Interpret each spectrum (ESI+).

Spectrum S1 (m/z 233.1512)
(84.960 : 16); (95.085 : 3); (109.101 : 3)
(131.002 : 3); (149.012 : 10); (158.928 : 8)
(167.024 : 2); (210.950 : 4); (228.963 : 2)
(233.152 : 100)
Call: Ion formula C13H22NaO2+; adduct and structure open. This ion alone may not settle the call. Retention time: 5.2 min.

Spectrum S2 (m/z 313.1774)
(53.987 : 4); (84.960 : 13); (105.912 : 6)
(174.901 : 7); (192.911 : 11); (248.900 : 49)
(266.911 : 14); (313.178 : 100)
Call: Ion formula probably C18H26NaO3+. This ion alone may not settle the call. Retention time: 5.3 min.

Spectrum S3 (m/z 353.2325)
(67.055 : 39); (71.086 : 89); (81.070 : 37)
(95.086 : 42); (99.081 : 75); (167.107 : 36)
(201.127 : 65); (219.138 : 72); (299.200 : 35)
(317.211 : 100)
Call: Losses from the precursor: 2 H2O to 317.211. Fragment formulas: 317.211 C20H29O3+, 219.138 C14H19O2+, 99.081 C6H11O+, 71.086 C5H11+. [M+H]+ of C20H32O5; best candidate, uncertain: 15-keto Prostaglandin E1, CCCCCC(=O)C=CC1C(O)CC(=O)C1CCCCCCC(=O)O. Retention time: 5.7 min.
Structure candidates for C20H32O5 [M+H]+, most likely first: 15-keto Prostaglandin E1, CCCCCC(=O)C=CC1C(O)CC(=O)C1CCCCCCC(=O)O (0.64) | other (0.36)

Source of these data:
Species: Mus musculus
MS platform: Q Exactive
Preparation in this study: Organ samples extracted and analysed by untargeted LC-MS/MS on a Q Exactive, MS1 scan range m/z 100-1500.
Sex: female
Project: ABX 3D Mouse Plates 22-28
